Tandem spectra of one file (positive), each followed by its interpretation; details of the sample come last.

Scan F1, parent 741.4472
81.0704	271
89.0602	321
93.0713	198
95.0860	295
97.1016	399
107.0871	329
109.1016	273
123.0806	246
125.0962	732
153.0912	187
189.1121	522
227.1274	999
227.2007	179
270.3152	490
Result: Small ions: 123.0806 C8H11O+, 109.1016 C8H13+, 97.1016 C7H13+, 95.0860 C7H11+, 89.0602 C4H9O2+, 81.0704 C6H9+. Possible markers: 89.0602 (polyethylene glycol unit). RT = 5.1 min

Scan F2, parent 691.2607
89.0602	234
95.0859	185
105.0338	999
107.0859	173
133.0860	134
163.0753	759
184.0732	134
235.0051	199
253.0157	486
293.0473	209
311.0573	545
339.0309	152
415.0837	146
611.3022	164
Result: Small ions: 133.0860 C6H13O3+, 107.0859 C8H11+, 95.0859 C7H11+, 89.0602 C4H9O2+. Possible markers: 89.0602 (polyethylene glycol unit). RT = 5.4 min

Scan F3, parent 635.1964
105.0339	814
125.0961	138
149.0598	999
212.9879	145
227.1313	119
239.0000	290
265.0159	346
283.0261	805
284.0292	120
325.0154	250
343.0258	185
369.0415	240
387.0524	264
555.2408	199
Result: Mass differences fit SO3 to 555.2408. RT = 5.1 min

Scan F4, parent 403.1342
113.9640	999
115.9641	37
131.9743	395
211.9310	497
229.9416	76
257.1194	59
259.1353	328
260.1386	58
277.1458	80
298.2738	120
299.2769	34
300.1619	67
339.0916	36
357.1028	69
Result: Reads as iron adduct ion (FeC16H31N2O4S+). Confidence 0.83. RT = 4.9 min

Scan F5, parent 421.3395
81.0704	38
93.0703	22
95.0859	43	C7H11+
109.1016	30
126.0527	267	C4H9NNaO2+
296.2946	102	C19H38NO+
297.2982	25
318.2765	205	C19H37NNaO+
319.2795	47
320.2945	999	C21H38NO+
363.3342	259	C21H44N2NaO+ (loss of C2H2O2)
364.3373	74
421.3398	529	C23H46N2NaO3+ (precursor)
Result: [M+Na]+ of C23H46N2O3; a weak lead is pendecamaine, CCCCCCCCCCCCCCCC(=O)NCCC[N+](C)(C)CC(=O)[O-] or something close to it. This ion alone may not settle the call. Confidence 0.59. RT = 5.2 min

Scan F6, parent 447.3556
95.0861	61	C7H11+
105.0339	60	C7H5O+
126.0527	458	C4H9NNaO2+
149.0596	70	C9H9O2+
163.0753	165	C10H11O2+
303.1613	207
322.3103	141	C21H40NO+
344.2922	384	C21H39NNaO+
345.2959	109
389.3500	463	C23H46N2NaO+ (loss of C2H2O2)
390.3529	152
403.1237	69
421.1332	58
447.3566	999	C25H48N2NaO3+ (precursor)
Result: Ion C25H48N2NaO3+, likely [M+Na]+ of C25H48N2O3; structure open. Confidence 0.73. RT = 5.3 min.
Ranked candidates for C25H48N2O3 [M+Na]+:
- CCCCCCCCC=CCCCCCCCC(=O)NCCC[N+](C)(C)CC(=O)[O-], p=0.52
- not listed, p=0.48

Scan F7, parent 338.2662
81.0705	48	C6H9+
83.0862	25	C6H11+
93.0704	27	C7H9+
95.0860	67	C7H11+
97.1016	18	C7H13+
107.0859	30	C8H11+
109.1015	46	C8H13+
121.1015	39	C9H13+
123.1171	22	C9H15+
135.1170	23	C10H15+
279.2320	19	C18H31O2+ (loss of H6NNaO)
303.2365	20
321.2476	32
338.2664	999	C18H37NNaO3+ (precursor)
Result: Ion C18H37NNaO3+, likely [M+Na]+ of C18H37NO3; structure open. This ion alone may not settle the call. Confidence 0.84. RT = 5.3 min

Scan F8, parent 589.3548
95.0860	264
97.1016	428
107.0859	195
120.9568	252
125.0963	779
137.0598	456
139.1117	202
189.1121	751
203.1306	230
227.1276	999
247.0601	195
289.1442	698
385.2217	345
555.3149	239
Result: Small ions: 139.1117 C9H15O+, 107.0859 C8H11+, 97.1016 C7H13+, 95.0860 C7H11+. RT = 4.9 min

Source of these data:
Listed for the study as a whole: Homo sapiens, environmental samples
Acquired on: Orbitrap (Q-Exactive)
Preparation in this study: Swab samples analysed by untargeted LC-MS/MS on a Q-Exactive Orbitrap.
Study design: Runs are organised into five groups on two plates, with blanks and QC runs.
Material: swab
